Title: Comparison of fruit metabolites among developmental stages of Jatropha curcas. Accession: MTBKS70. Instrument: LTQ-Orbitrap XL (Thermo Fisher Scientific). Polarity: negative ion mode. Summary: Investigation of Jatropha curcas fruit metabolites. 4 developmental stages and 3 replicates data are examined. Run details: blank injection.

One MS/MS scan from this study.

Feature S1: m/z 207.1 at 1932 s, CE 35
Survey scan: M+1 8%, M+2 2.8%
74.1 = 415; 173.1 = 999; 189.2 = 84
Ion formula probably C10H11N2OS-. Possibly formed in the source.
